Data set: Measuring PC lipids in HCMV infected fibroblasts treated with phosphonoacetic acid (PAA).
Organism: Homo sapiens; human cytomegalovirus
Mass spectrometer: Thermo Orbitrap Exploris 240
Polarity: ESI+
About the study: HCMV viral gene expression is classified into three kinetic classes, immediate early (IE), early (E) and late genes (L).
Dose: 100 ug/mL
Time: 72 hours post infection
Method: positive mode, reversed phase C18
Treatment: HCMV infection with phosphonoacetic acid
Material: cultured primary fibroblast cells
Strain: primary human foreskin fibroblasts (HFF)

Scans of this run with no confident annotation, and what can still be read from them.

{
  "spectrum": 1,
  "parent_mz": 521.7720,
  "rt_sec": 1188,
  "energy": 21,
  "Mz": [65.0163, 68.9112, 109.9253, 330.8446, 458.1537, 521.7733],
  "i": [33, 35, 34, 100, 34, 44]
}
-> Reads as inorganic or metal-containing ion. (p = 0.65) The spectrum may be mixed.

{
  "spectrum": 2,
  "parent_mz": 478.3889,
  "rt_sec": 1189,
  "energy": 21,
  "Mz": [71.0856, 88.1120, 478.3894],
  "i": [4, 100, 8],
  "label": ["C5H11+", "C5H14N+", "precursor"]
}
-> Best ion formula, uncertain: C29H52NO4+. (p = 0.87)

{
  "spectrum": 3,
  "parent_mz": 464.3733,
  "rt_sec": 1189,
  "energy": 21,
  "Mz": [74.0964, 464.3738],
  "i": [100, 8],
  "label": ["C4H12N+", "precursor"]
}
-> Best ion formula, uncertain: C28H50NO4+. (p = 0.78)

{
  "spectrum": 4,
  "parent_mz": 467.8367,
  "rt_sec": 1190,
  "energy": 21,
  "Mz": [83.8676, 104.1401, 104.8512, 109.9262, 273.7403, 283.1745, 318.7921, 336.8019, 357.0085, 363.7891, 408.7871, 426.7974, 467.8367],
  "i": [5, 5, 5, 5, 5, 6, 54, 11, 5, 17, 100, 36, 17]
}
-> Reads as inorganic or metal-containing ion. (p = 0.80)

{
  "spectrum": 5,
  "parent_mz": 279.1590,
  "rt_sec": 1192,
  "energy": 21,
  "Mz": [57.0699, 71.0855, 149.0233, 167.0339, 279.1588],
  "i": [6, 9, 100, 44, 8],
  "label": ["C4H9+", "C5H11+", "C8H5O3+ (loss of C8H18O)", "C8H7O4+ (loss of C8H16)", "precursor"]
}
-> [M+H]+ of C16H22O4; best candidate, uncertain: MEHP, CCCCC(CC)COC(=O)c1ccccc1C(=O)O. (p = 0.67).
Possible structures for C16H22O4 [M+H]+ (probability): MEHP, CCCCC(CC)COC(=O)c1ccccc1C(=O)O 67%; Octyl hydrogen phthalate, CCCCCCCCOC(=O)c1ccccc1C(=O)O 4%; not listed 29%

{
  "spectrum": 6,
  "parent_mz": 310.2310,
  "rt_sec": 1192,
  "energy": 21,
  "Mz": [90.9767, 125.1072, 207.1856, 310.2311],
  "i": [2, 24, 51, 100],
  "label": ["", "C7H13N2+ (loss of C10H19NS)", "C13H23N2+ (loss of C4H9NS)", "precursor"]
}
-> Best ion formula, uncertain: C17H32N3S+. (p = 0.56).
Possible structures for C17H31N3S [M+H]+ (probability): N,N'-dicyclohexylthiomorpholine-4-carboximidamide, C1CCC(N=C(NC2CCCCC2)N2CCSCC2)CC1 46%; not listed 54%

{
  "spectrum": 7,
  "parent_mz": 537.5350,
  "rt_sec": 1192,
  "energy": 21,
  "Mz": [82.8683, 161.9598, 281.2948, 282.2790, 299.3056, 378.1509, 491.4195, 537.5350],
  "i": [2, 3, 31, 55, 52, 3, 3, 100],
  "label": ["", "", "C18H37N2+", "C18H36NO+", "C18H39N2O+", "", "", "precursor"]
}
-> [M+H]+ of C34H68N2O2; probably N-[2-(hexadecanoylamino)ethyl]hexadecanamide, CCCCCCCCCCCCCCCC(=O)NCCNC(=O)CCCCCCCCCCCCCCC or a near isomer. Likely class: Fatty Acyls. (p = 0.72).
Possible structures for C34H68N2O2 [M+H]+ (probability): N-[2-(hexadecanoylamino)ethyl]hexadecanamide, CCCCCCCCCCCCCCCC(=O)NCCNC(=O)CCCCCCCCCCCCCCC 72%; 2-hexyl-N-[2-(2-hexyldecanoylamino)ethyl]decanamide, CCCCCCCCC(CCCCCC)C(=O)NCCNC(=O)C(CCCCCC)CCCCCCCC 4%; not listed 24%

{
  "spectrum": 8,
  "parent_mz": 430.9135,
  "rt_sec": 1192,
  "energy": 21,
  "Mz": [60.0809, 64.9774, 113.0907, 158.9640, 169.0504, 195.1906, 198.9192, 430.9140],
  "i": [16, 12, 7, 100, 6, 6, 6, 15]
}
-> Reads as inorganic or metal-containing ion. A better scan would help confirm this. (p = 0.78) The spectrum may be mixed.
